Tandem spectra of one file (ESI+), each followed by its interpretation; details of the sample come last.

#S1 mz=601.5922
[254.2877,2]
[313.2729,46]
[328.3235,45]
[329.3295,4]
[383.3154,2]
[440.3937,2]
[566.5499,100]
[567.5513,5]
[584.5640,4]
Candidate ion formulas, none certain: C36H77N2O4+ (score 0.39, explains 71%). tR 7.9 min.

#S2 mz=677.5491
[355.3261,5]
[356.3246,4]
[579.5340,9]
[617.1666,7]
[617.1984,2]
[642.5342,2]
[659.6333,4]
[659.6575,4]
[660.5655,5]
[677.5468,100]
Composition C43H74NaO4+; not identified further. This ion alone may not settle the call. tR 8.3 min.

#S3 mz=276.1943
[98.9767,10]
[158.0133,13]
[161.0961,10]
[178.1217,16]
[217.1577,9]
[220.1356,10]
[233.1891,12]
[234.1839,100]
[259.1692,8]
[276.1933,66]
Best ion formula, uncertain: C17H26NO2+. tR 11.2 min.
Fragment ions: 161.0961 = C11H13O+; 178.1217 = C11H16NO+ (loss of C6H10O); 217.1577 = C15H21O+ (loss of C2H5NO); 233.1891 = C16H25O+ (loss of HNCO); 234.1839 = C15H24NO+ (loss of C2H2O); 259.1692 = C17H23O2+ (loss of NH3); 276.1933 = C17H26NO2+ (precursor)

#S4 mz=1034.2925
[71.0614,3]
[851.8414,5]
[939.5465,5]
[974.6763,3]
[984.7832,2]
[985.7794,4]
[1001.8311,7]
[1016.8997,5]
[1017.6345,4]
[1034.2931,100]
By mass alone: 71.0614 C3H7N2+. tR 9.7 min.

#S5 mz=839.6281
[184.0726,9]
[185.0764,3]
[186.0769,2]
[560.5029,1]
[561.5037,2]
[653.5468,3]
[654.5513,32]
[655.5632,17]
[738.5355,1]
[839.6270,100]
C47H88N2O8P+; most likely C47H84NO8P as [M+NH4]+. No structure assigned. Class: Glycerophospholipids. tR 6.9 min.
Chance of each structure for C47H84NO8P [M+NH4]+: CCC=CCC=CCC=CCC=CCCCCCCC(=O)OCC(COP(=O)(O)OCCN(C)C)OC(=O)CCCCCCCCCC=CCCCCCCCC 0.04; CCC=CCC=CCC=CCC=CCCCCC(=O)OC(COC(=O)CCCCCCCCCCCC=CCCCCCCCC)COP(=O)(O)OCCN(C)C 0.04; CCC=CCC=CCC=CCC=CCCCCC(=O)OCC(COP(=O)(O)OCCN(C)C)OC(=O)CCCCCCCCCCCC=CCCCCCCCC 0.03; none of these 0.89
Fragment ions: 184.0726 = C5H15NO4P+; 839.6270 = C47H88N2O8P+ (precursor)

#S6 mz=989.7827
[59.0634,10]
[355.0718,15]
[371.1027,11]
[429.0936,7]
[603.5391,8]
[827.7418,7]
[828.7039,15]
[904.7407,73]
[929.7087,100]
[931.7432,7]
Reads as siloxane background ion. A better scan would help confirm this. tR 10.3 min.

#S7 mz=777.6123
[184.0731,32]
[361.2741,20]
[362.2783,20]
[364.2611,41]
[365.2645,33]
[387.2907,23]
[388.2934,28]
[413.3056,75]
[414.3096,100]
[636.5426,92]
Tentatively the lipid PC O-34:2;O (C42H82NO8P, [M+NH4]+). tR 6.9 min.
Fragment ions: 184.0731 = C5H15NO4P+

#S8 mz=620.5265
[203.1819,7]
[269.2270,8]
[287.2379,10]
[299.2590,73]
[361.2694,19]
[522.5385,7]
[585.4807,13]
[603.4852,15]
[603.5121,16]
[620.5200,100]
Best ion formula, uncertain: C38H70NO5+. tR 7.2 min.
Fragment ions: 269.2270 = C20H29+; 287.2379 = C20H31O+; 299.2590 = C18H35O3+; 620.5200 = C38H70NO5+ (precursor)

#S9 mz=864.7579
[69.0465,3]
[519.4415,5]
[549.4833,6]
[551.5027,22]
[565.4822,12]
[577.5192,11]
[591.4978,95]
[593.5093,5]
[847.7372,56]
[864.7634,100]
Best ion formula, uncertain: C53H102NO7+. tR 9.5 min.
Fragment ions: 519.4415 = C33H59O4+; 549.4833 = C35H65O4+; 551.5027 = C35H67O4+; 565.4822 = C35H65O5+; 577.5192 = C37H69O4+; 591.4978 = C37H67O5+; 593.5093 = C37H69O5+; 847.7372 = C53H99O7+ (loss of NH3); 864.7634 = C53H102NO7+ (precursor)

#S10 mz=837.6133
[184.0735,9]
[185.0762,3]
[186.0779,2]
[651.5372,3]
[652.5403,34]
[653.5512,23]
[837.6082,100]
Best ion formula, uncertain: C47H86N2O8P+. This ion alone may not settle the call. tR 6.3 min.
Fragment ions: 184.0735 = C5H15NO4P+; 837.6082 = C47H86N2O8P+ (precursor)

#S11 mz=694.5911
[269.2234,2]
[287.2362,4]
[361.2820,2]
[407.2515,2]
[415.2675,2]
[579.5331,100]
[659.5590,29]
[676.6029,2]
Best ion formula, uncertain: C42H80NO6+. tR 7.5 min.
Fragment ions: 287.2362 = C20H31O+; 579.5331 = C37H71O4+; 659.5590 = C42H75O5+ (loss of H2O + NH3)

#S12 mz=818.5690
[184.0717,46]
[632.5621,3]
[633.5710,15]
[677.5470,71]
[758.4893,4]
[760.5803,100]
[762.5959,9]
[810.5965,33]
Best ion formula, uncertain: C47H81NO8P+. tR 6.7 min.
Fragment ions: 184.0717 = C5H15NO4P+

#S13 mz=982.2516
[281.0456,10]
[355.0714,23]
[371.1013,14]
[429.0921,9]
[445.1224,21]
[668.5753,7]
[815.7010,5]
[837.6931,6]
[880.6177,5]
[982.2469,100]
Reads as siloxane background ion. tR 8.1 min.

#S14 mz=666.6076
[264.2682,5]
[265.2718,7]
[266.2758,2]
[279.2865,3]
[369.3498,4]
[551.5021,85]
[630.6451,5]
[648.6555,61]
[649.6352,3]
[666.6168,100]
Reads as inorganic or metal-containing ion. A better scan would help confirm this. tR 9.1 min.

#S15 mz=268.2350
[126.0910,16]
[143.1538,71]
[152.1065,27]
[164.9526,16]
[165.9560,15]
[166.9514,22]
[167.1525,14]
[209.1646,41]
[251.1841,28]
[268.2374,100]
By mass alone: 143.1538 C8H19N2+. tR 12.4 min.

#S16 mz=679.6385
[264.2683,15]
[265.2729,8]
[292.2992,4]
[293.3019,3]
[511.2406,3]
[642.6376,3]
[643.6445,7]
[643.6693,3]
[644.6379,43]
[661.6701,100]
Reads as inorganic or metal-containing ion. tR 9.3 min.

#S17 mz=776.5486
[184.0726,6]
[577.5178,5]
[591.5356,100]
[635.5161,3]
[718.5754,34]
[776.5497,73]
Best ion formula, uncertain: C41H79NO10P+. Class: Glycerophospholipids. tR 6.3 min.
Fragment ions: 184.0726 = C5H15NO4P+; 577.5178 = C37H69O4+; 591.5356 = C38H71O4+; 776.5497 = C41H79NO10P+ (precursor)

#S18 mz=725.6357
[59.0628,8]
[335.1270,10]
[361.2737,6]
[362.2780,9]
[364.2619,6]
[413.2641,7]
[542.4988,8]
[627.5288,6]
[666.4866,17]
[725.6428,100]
Best ion formula, uncertain: C43H85N2O6+. This ion alone may not settle the call. tR 9.1 min.

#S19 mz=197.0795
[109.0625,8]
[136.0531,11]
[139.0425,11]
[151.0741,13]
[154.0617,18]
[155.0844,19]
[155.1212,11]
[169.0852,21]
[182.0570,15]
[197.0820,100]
Best ion formula, uncertain: C10H13O4+. tR 9.5 min.

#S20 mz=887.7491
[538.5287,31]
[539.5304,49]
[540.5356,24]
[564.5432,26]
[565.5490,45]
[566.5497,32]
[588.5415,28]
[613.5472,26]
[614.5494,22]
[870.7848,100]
Best ion formula, uncertain: C57H100NaO5+. This ion alone may not settle the call. tR 10.7 min.

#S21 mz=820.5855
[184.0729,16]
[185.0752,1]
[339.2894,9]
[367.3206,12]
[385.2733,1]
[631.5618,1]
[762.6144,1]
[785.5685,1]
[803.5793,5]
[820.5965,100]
Best ion formula, uncertain: C47H83NO8P+. Class: Glycerophospholipids. tR 6.3 min.
Fragment ions: 184.0729 = C5H15NO4P+; 339.2894 = C21H39O3+; 367.3206 = C23H43O3+

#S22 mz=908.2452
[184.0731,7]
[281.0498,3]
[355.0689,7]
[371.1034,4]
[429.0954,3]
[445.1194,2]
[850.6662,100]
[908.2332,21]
Reads as siloxane background ion. A better scan would help confirm this. tR 7.6 min.

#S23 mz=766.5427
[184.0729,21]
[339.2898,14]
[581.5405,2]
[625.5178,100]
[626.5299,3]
Best ion formula, uncertain: C43H77NO8P+. A better scan would help confirm this. tR 6.4 min.

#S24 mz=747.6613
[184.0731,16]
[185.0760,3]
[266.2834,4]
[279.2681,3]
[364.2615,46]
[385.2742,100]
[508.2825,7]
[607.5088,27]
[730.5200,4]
Candidate ion formulas, none certain: C46H87N2O5+ (score 0.10, explains 81%). tR 6.5 min.

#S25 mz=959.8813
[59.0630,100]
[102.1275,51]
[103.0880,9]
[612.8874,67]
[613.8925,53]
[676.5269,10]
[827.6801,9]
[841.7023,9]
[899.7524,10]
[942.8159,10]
Best ion formula, uncertain: C60H115N2O6+. This ion alone may not settle the call. tR 10.4 min.

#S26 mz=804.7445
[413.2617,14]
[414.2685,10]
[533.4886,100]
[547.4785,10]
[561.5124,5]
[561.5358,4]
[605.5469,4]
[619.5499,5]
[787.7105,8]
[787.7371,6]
Best ion formula, uncertain: C51H98NO5+. tR 10.2 min.
Fragment ions: 533.4886 = C35H65O3+; 787.7105 = C51H95O5+ (loss of NH3)

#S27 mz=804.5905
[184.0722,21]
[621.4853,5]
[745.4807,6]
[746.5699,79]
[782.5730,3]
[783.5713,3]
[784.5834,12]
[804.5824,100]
Best ion formula, uncertain: C47H83NO7P+. tR 6.2 min.

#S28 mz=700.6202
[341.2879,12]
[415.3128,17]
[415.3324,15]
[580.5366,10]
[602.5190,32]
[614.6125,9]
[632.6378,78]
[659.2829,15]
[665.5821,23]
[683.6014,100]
Composition C43H83NNaO4+; not identified further. This ion alone may not settle the call. tR 8.5 min.

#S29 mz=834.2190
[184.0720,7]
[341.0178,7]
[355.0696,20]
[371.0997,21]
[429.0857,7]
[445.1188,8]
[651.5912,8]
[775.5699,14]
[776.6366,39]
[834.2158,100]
Reads as siloxane background ion. A better scan would help confirm this. tR 7.4 min.

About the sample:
Method: QTOF positive mode
Run type: pooled QC
Dataset: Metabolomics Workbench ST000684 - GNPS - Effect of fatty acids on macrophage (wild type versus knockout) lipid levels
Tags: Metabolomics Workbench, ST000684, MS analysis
